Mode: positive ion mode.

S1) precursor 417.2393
67.0546(22) [C5H7+] / 81.0701(44) [C6H9+] / 83.0856(8) [C6H11+] / 93.0703(9) [C7H9+] / 95.0857(52) [C7H11+] / 98.9843(31) [H4O4P+] / 109.1011(21) [C8H13+] / 123.1172(11) [C9H15+] / 133.1014(7) [C10H13+] / 155.0105(100) [C3H8O5P+] / 175.1481(7) [C13H19+] / 226.9411(8) / 245.2261(19) [C18H29+] / 263.2370(44) [C18H31O+]
Result: Best ion formula, uncertain: C21H38O6P+. tR 6.4 min.
Possible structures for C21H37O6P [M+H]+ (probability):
- CPA(18:2(9Z,12Z)/0:0), CCCCCC=CCC=CCCCCCCCC(=O)OCC1COP(=O)(O)O1, p=0.43
- something else, p=0.57

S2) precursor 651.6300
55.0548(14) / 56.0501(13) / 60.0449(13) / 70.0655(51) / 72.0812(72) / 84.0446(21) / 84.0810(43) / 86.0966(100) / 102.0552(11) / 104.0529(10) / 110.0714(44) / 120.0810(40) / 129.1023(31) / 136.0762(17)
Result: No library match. Formula: undetermined. Small ions: 136.0762 C8H10NO+, 129.1023 C6H13N2O+, 120.0810 C8H10N+, 110.0714 C5H8N3+, 102.0552 C4H8NO2+, 86.0966 C5H12N+, 84.0810 C5H10N+, 84.0446 C4H6NO+, 72.0812 C4H10N+, 70.0655 C4H8N+, 60.0449 C2H6NO+, 56.0501 C3H6N+, 55.0548 C4H7+. tR 4.8 min.

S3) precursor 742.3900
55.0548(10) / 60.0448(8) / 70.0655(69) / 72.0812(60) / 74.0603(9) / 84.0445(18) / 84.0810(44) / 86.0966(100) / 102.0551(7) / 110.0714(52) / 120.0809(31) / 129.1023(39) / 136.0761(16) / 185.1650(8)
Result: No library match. Formula: undetermined. Small ions: 136.0761 C8H10NO+, 120.0809 C8H10N+, 110.0714 C5H8N3+, 102.0551 C4H8NO2+, 86.0966 C5H12N+, 84.0810 C5H10N+, 84.0445 C4H6NO+, 74.0603 C3H8NO+, 72.0812 C4H10N+, 70.0655 C4H8N+, 60.0448 C2H6NO+, 55.0548 C4H7+. tR 4.5 min.

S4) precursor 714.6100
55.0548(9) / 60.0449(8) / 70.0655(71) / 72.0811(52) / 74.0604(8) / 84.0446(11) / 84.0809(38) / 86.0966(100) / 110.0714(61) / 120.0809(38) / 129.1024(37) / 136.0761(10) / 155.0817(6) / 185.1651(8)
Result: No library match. Formula: undetermined. Small ions: 155.0817 C7H11N2O2+, 136.0761 C8H10NO+, 129.1024 C6H13N2O+, 120.0809 C8H10N+, 110.0714 C5H8N3+, 86.0966 C5H12N+, 84.0809 C5H10N+, 84.0446 C4H6NO+, 74.0604 C3H8NO+, 72.0811 C4H10N+, 70.0655 C4H8N+, 60.0449 C2H6NO+, 55.0548 C4H7+. tR 4.6 min.

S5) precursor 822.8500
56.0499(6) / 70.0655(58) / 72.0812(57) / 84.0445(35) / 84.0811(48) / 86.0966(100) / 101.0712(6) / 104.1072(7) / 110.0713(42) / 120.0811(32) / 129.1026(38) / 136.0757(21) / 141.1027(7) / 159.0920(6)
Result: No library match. Formula: undetermined. Small ions: 159.0920 C10H11N2+, 141.1027 C7H13N2O+, 129.1026 C6H13N2O+, 120.0811 C8H10N+, 110.0713 C5H8N3+, 104.1072 C5H14NO+, 101.0712 C4H9N2O+, 86.0966 C5H12N+, 84.0811 C5H10N+, 84.0445 C4H6NO+, 72.0812 C4H10N+, 70.0655 C4H8N+, 56.0499 C3H6N+. tR 5.8 min.

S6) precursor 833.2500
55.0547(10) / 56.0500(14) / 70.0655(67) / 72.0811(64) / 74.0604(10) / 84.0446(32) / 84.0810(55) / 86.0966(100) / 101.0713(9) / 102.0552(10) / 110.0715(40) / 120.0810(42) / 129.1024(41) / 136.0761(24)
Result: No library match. Formula: undetermined. Small ions: 136.0761 C8H10NO+, 129.1024 C6H13N2O+, 120.0810 C8H10N+, 110.0715 C5H8N3+, 102.0552 C4H8NO2+, 101.0713 C4H9N2O+, 86.0966 C5H12N+, 84.0810 C5H10N+, 84.0446 C4H6NO+, 74.0604 C3H8NO+, 72.0811 C4H10N+, 70.0655 C4H8N+, 56.0500 C3H6N+, 55.0547 C4H7+. tR 5.0 min.

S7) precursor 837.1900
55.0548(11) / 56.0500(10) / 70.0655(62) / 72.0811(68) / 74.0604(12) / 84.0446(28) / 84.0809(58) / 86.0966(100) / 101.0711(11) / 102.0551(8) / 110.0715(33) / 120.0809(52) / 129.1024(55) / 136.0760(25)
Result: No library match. Formula: undetermined. Small ions: 136.0760 C8H10NO+, 129.1024 C6H13N2O+, 120.0809 C8H10N+, 110.0715 C5H8N3+, 102.0551 C4H8NO2+, 101.0711 C4H9N2O+, 86.0966 C5H12N+, 84.0809 C5H10N+, 84.0446 C4H6NO+, 74.0604 C3H8NO+, 72.0811 C4H10N+, 70.0655 C4H8N+, 56.0500 C3H6N+, 55.0548 C4H7+. tR 4.6 min.

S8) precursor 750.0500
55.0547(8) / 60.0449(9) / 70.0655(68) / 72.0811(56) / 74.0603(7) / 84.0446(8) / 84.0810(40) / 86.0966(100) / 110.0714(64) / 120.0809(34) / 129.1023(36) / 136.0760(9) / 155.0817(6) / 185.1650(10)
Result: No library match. Formula: undetermined. Small ions: 155.0817 C7H11N2O2+, 136.0760 C8H10NO+, 120.0809 C8H10N+, 110.0714 C5H8N3+, 86.0966 C5H12N+, 84.0810 C5H10N+, 84.0446 C4H6NO+, 74.0603 C3H8NO+, 72.0811 C4H10N+, 70.0655 C4H8N+, 60.0449 C2H6NO+, 55.0547 C4H7+. tR 4.4 min.

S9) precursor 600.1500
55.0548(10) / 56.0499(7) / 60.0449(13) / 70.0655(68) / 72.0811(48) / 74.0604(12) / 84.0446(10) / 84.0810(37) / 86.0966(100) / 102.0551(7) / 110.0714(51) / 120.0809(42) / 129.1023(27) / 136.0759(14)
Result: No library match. Formula: undetermined. Small ions: 136.0759 C8H10NO+, 120.0809 C8H10N+, 110.0714 C5H8N3+, 102.0551 C4H8NO2+, 86.0966 C5H12N+, 84.0810 C5H10N+, 84.0446 C4H6NO+, 74.0604 C3H8NO+, 72.0811 C4H10N+, 70.0655 C4H8N+, 60.0449 C2H6NO+, 56.0499 C3H6N+, 55.0548 C4H7+. tR 4.6 min.

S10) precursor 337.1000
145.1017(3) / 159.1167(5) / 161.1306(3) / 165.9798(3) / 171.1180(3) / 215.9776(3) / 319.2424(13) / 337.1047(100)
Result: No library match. Formula: undetermined. Small ions: 145.1017 C11H13+. tR 4.6 min.

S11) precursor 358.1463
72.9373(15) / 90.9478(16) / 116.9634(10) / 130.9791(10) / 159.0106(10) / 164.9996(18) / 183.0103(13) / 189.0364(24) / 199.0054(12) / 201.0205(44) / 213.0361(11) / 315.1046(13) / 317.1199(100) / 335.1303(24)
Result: Probably not a sample metabolite as such: iron adduct ion, FeC16H31N2OCl+. tR 5.8 min.

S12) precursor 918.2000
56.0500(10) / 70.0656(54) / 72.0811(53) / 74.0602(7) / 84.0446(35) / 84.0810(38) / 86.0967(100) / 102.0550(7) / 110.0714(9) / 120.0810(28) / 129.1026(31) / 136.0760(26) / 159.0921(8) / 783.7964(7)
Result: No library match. Formula: undetermined. Small ions: 159.0921 C10H11N2+, 136.0760 C8H10NO+, 129.1026 C6H13N2O+, 120.0810 C8H10N+, 110.0714 C5H8N3+, 102.0550 C4H8NO2+, 86.0967 C5H12N+, 84.0810 C5H10N+, 84.0446 C4H6NO+, 74.0602 C3H8NO+, 72.0811 C4H10N+, 70.0656 C4H8N+, 56.0500 C3H6N+. tR 5.7 min.

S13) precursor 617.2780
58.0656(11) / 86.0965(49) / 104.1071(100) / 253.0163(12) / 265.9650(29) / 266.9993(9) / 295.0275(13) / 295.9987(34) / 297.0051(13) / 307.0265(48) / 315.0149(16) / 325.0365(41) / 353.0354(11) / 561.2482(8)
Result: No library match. Formula: undetermined. Small ions: 104.1071 C5H14NO+, 86.0965 C5H12N+, 58.0656 C3H8N+. tR 6.4 min.

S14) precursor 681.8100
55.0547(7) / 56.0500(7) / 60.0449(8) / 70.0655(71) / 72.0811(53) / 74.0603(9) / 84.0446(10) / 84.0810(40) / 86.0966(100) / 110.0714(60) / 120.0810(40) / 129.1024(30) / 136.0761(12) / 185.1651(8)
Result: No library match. Formula: undetermined. Small ions: 136.0761 C8H10NO+, 129.1024 C6H13N2O+, 120.0810 C8H10N+, 110.0714 C5H8N3+, 86.0966 C5H12N+, 84.0810 C5H10N+, 84.0446 C4H6NO+, 74.0603 C3H8NO+, 72.0811 C4H10N+, 70.0655 C4H8N+, 60.0449 C2H6NO+, 56.0500 C3H6N+, 55.0547 C4H7+. tR 4.6 min.

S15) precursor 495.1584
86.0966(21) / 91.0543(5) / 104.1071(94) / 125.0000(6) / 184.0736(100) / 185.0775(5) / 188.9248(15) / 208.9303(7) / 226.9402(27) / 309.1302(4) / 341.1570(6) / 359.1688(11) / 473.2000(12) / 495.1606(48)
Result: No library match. Formula: undetermined. Small ions: 104.1071 C5H14NO+, 86.0966 C5H12N+. tR 6.0 min.

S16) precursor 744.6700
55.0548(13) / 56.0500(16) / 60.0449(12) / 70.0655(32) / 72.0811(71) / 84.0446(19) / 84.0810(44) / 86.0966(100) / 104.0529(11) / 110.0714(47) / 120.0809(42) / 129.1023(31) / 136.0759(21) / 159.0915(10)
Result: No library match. Formula: undetermined. Small ions: 159.0915 C10H11N2+, 136.0759 C8H10NO+, 120.0809 C8H10N+, 110.0714 C5H8N3+, 86.0966 C5H12N+, 84.0810 C5H10N+, 84.0446 C4H6NO+, 72.0811 C4H10N+, 70.0655 C4H8N+, 60.0449 C2H6NO+, 56.0500 C3H6N+, 55.0548 C4H7+. tR 4.6 min.

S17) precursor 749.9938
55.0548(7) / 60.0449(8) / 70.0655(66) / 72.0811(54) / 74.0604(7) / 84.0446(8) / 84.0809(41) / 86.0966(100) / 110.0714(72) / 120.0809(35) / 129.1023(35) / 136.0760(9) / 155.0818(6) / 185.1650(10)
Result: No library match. Formula: undetermined. Small ions: 155.0818 C7H11N2O2+, 136.0760 C8H10NO+, 120.0809 C8H10N+, 110.0714 C5H8N3+, 86.0966 C5H12N+, 84.0809 C5H10N+, 84.0446 C4H6NO+, 74.0604 C3H8NO+, 72.0811 C4H10N+, 70.0655 C4H8N+, 60.0449 C2H6NO+, 55.0548 C4H7+. tR 4.5 min.

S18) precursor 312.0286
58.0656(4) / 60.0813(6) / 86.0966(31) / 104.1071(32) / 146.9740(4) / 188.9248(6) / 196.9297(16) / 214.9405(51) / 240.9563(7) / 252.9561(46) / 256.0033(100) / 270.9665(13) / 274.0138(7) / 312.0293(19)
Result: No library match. Formula: undetermined. Neutral losses: C3H9N to 252.9561. Small ions: 104.1071 C5H14NO+, 86.0966 C5H12N+, 60.0813 C3H10N+. tR 6.2 min.

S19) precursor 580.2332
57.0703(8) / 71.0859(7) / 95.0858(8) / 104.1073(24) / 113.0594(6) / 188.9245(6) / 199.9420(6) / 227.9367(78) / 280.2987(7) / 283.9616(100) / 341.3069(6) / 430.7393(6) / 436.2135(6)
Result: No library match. Formula: undetermined. Small ions: 104.1073 C5H14NO+, 95.0858 C7H11+, 71.0859 C5H11+, 57.0703 C4H9+. tR 6.7 min.

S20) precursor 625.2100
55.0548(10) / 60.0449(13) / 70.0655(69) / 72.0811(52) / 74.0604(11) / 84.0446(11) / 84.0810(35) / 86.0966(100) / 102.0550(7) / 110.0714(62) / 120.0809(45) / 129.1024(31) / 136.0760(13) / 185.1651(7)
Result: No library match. Ranked ion formulas (unconfirmed): C25H33N6O13+ (97% of fragment height). Small ions: 136.0760 C8H10NO+, 129.1024 C6H13N2O+, 120.0809 C8H10N+, 110.0714 C5H8N3+, 102.0550 C4H8NO2+, 86.0966 C5H12N+, 84.0810 C5H10N+, 84.0446 C4H6NO+, 74.0604 C3H8NO+, 72.0811 C4H10N+, 70.0655 C4H8N+, 60.0449 C2H6NO+, 55.0548 C4H7+. tR 4.4 min.

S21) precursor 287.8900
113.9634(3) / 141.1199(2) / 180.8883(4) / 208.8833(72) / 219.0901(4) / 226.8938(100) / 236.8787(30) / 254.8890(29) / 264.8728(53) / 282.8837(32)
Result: Likely inorganic or metal-containing ion. tR 5.6 min.

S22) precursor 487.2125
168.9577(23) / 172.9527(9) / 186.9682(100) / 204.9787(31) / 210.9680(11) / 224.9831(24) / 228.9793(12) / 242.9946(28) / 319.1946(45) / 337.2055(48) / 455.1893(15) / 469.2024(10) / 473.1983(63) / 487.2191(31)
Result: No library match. Ranked ion formulas (unconfirmed): C25H36NaO6S+ (89% of fragment height). tR 6.8 min.

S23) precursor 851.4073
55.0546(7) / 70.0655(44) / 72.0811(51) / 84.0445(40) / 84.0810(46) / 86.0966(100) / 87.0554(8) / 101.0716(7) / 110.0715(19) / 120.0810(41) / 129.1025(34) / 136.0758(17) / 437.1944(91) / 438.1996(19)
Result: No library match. Formula: undetermined. Small ions: 136.0758 C8H10NO+, 129.1025 C6H13N2O+, 120.0810 C8H10N+, 101.0716 C4H9N2O+, 87.0554 C3H7N2O+, 86.0966 C5H12N+, 84.0810 C5H10N+, 84.0445 C4H6NO+, 72.0811 C4H10N+, 70.0655 C4H8N+, 55.0546 C4H7+. tR 5.6 min.

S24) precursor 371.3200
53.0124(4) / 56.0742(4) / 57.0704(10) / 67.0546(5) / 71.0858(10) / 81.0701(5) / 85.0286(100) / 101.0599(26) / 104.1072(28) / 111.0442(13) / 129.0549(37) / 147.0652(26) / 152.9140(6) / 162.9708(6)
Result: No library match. Formula: undetermined. Small ions: 129.0549 C6H9O3+, 111.0442 C6H7O2+, 104.1072 C5H14NO+, 101.0599 C5H9O2+, 85.0286 C4H5O2+, 81.0701 C6H9+, 71.0858 C5H11+, 67.0546 C5H7+, 57.0704 C4H9+. tR 5.9 min.

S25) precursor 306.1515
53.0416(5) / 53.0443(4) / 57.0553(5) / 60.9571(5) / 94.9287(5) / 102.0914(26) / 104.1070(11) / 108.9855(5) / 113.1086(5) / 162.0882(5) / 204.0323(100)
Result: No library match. Formula: undetermined. Small ions: 104.1070 C5H14NO+, 102.0914 C5H12NO+. tR 6.3 min.

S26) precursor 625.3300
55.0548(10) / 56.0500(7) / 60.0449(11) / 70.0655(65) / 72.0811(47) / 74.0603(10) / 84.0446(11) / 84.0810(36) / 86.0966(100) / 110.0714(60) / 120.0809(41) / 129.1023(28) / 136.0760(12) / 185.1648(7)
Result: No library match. Formula: undetermined. Small ions: 136.0760 C8H10NO+, 120.0809 C8H10N+, 110.0714 C5H8N3+, 86.0966 C5H12N+, 84.0810 C5H10N+, 84.0446 C4H6NO+, 74.0603 C3H8NO+, 72.0811 C4H10N+, 70.0655 C4H8N+, 60.0449 C2H6NO+, 56.0500 C3H6N+, 55.0548 C4H7+. tR 4.4 min.

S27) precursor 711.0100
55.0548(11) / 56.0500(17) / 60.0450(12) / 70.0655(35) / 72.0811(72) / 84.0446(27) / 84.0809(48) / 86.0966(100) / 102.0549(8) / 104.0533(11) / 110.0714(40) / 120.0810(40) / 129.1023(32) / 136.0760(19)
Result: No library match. Formula: undetermined. Small ions: 136.0760 C8H10NO+, 120.0810 C8H10N+, 110.0714 C5H8N3+, 102.0549 C4H8NO2+, 86.0966 C5H12N+, 84.0809 C5H10N+, 84.0446 C4H6NO+, 72.0811 C4H10N+, 70.0655 C4H8N+, 60.0450 C2H6NO+, 56.0500 C3H6N+, 55.0548 C4H7+. tR 5.1 min.

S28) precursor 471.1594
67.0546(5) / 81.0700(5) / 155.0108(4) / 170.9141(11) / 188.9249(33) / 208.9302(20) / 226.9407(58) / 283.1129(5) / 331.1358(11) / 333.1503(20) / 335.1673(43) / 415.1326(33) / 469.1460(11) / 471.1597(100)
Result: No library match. Formula: undetermined. Small ions: 81.0700 C6H9+, 67.0546 C5H7+. tR 6.0 min.

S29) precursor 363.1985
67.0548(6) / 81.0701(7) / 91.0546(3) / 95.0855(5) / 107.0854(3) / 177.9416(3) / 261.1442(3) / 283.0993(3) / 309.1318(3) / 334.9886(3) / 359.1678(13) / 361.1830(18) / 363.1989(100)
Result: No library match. Formula: undetermined. Small ions: 107.0854 C8H11+, 95.0855 C7H11+, 91.0546 C7H7+, 81.0701 C6H9+, 67.0548 C5H7+. tR 6.6 min.

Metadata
Organism: Mus musculus
MS platform: Q Exactive
Study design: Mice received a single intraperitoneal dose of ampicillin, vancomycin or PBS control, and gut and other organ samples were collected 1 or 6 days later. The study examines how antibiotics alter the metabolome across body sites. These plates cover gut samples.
Material: ileum
Method: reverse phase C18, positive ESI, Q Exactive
Extract: methanol-water (1:1)
Project: ABX 3D Mouse Plates 1-16
Repository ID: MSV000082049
